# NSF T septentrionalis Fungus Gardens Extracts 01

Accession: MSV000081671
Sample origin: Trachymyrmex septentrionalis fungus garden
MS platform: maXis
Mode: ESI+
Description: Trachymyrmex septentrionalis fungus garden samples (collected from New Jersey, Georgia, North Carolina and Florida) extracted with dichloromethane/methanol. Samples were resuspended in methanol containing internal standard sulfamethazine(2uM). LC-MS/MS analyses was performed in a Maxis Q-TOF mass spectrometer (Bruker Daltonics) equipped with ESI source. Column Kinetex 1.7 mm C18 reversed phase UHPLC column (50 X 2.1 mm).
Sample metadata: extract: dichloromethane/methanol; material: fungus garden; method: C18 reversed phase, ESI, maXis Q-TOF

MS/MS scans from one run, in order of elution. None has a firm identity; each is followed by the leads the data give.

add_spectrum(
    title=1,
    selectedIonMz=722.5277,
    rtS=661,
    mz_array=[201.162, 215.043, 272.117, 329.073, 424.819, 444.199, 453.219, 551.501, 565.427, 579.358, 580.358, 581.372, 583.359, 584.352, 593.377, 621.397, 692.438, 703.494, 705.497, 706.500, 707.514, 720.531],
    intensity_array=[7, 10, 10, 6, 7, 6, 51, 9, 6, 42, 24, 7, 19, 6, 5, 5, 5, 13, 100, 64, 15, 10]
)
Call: Tentative composition C45H73NO4P+. This ion alone may not settle the call. Estimated probability 0.54.
Assigned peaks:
  m/z 272.117 C13H21O4P+•
  m/z 453.219 C27H34O4P+
  m/z 579.358 C36H52O4P+
  m/z 593.377 C37H54O4P+
  m/z 705.497 C45H70O4P+

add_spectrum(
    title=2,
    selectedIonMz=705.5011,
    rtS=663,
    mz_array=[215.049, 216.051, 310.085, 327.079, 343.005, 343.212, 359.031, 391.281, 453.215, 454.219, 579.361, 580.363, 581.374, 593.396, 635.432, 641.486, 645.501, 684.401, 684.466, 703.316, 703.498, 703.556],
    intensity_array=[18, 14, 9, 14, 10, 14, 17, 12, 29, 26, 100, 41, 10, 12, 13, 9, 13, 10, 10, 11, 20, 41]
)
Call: Tentative composition C45H70O4P+. A better scan would help confirm this.

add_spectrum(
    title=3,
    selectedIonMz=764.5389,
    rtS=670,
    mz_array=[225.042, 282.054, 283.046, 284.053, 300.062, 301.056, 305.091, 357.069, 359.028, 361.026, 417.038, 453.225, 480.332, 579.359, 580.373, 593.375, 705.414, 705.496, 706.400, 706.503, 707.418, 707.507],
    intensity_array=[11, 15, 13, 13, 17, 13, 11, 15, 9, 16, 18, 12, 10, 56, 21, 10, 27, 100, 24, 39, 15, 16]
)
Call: Tentative composition C40H79NO10P+. A better scan would help confirm this. Estimated probability 0.76.
Assigned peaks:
  m/z 225.042 C13H7NO3+•
  m/z 284.053 C8H15NO8P+
  m/z 300.062 C12H15NO6P+
  m/z 453.225 C20H38O9P+
  m/z 706.503 C37H73NO9P+

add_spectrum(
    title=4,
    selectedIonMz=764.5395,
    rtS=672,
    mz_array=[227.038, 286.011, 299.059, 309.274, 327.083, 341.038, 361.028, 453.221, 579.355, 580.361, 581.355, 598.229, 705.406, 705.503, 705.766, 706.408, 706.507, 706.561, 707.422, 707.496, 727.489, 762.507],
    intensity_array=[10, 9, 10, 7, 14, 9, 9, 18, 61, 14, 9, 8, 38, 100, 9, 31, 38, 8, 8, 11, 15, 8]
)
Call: Tentative composition C40H79NO10P+. A better scan would help confirm this.

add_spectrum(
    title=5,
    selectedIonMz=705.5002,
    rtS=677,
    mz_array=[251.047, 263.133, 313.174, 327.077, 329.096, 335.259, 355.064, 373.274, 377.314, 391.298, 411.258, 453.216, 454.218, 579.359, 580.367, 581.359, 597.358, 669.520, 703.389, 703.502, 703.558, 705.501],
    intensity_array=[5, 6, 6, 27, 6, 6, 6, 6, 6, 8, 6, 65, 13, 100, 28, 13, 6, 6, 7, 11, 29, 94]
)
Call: Tentative composition C45H70O4P+. Estimated probability 0.64.
Chance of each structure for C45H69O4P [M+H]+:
  tris(4-nonylphenyl) phosphate, CCCCCCCCCc1ccc(OP(=O)(Oc2ccc(CCCCCCCCC)cc2)Oc2ccc(CCCCCCCCC)cc2)cc1: 0.09
  tris(2-nonylphenyl) phosphate, CCCCCCCCCc1ccccc1OP(=O)(Oc1ccccc1CCCCCCCCC)Oc1ccccc1CCCCCCCCC: 0.04
  not listed: 0.87
Assigned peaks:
  m/z 251.047 C12H12O4P+
  m/z 327.077 C18H16O4P+
  m/z 579.359 C36H52O4P+
  m/z 580.367 C36H53O4P+•
  m/z 705.501 C45H70O4P+ (precursor)

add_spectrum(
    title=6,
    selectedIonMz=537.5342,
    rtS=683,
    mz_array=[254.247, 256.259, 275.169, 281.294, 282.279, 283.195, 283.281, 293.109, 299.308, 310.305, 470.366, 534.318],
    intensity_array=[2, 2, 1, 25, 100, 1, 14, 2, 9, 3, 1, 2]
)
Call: [M+H]+ of C34H68N2O2; a weak lead is N-[2-(hexadecanoylamino)ethyl]hexadecanamide, CCCCCCCCCCCCCCCC(=O)NCCNC(=O)CCCCCCCCCCCCCCC or something close to it. Class: Fatty Acyls. Estimated probability 0.68.
Chance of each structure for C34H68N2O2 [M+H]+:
  N-[2-(hexadecanoylamino)ethyl]hexadecanamide, CCCCCCCCCCCCCCCC(=O)NCCNC(=O)CCCCCCCCCCCCCCC: 0.68
  not listed: 0.32
Assigned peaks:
  m/z 281.294 C18H37N2+
  m/z 282.279 C18H36NO+

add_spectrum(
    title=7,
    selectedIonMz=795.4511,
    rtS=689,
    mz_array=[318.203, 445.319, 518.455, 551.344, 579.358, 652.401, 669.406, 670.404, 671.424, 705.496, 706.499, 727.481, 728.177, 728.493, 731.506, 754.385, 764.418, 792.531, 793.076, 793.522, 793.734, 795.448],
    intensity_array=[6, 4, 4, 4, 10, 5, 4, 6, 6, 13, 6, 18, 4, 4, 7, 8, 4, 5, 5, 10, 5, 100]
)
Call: Tentative composition C42H67O14+.

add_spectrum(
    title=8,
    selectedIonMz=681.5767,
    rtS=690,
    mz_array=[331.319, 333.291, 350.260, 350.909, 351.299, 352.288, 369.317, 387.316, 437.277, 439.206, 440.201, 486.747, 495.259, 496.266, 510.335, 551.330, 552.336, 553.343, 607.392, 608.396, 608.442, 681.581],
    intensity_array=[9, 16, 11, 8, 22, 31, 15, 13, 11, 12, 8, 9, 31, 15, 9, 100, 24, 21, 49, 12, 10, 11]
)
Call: Tentative composition C40H77N2O6+. A better scan would help confirm this. Much of the strong signal is not assigned to this ion.

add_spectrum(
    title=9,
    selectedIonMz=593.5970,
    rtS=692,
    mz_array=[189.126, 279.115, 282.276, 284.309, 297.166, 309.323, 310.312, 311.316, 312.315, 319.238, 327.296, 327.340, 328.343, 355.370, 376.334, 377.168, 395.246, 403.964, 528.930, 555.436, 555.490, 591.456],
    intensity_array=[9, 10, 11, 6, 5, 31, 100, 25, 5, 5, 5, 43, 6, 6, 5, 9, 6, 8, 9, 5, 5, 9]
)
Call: Composition C38H77N2O2+; not identified further. A better scan would help confirm this.

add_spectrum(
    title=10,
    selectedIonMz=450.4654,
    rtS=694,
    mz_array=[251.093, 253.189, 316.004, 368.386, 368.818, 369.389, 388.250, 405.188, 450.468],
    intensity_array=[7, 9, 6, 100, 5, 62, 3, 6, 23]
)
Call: Tentative composition C30H60NO+. A better scan would help confirm this.

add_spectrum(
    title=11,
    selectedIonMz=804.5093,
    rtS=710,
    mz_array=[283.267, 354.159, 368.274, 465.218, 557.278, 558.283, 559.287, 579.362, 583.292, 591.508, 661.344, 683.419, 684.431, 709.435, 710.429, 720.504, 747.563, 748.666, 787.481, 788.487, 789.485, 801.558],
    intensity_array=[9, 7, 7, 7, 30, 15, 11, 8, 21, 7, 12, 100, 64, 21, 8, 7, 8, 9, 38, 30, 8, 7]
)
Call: Tentative composition C41H74NO14+. This ion alone may not settle the call. Estimated probability 0.61.
Assigned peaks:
  m/z 465.218 C17H37O14+
  m/z 557.278 C24H45O14+
  m/z 661.344 C32H53O14+
  m/z 683.419 C33H63O14+
  m/z 684.431 C36H62NO11+
  m/z 709.435 C35H65O14+
  m/z 710.429 C34H64NO14+
  m/z 787.481 C41H71O14+
  m/z 788.487 C41H72O14+•

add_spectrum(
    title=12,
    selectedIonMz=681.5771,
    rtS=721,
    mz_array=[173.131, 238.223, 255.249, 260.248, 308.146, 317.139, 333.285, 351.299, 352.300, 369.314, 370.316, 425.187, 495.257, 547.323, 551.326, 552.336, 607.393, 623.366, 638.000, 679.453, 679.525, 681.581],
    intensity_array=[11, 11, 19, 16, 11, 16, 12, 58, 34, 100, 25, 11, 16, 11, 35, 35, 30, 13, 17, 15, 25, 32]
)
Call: Composition C40H77N2O6+; not identified further.

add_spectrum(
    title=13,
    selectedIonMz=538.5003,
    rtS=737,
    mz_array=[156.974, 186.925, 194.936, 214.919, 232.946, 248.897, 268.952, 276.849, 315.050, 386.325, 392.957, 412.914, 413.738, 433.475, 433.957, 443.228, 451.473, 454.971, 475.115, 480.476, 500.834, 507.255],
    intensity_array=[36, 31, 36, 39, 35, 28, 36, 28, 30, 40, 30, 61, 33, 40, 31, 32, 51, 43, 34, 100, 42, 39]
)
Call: Likely inorganic or metal-containing ion. Estimated probability 0.65.

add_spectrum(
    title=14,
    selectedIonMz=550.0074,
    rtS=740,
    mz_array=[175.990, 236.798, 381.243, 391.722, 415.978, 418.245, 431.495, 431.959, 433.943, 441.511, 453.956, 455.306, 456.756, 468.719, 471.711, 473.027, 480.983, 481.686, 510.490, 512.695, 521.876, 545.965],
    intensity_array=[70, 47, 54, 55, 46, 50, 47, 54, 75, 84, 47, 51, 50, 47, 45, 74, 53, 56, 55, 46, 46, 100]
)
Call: Likely inorganic or metal-containing ion. Estimated probability 0.65.
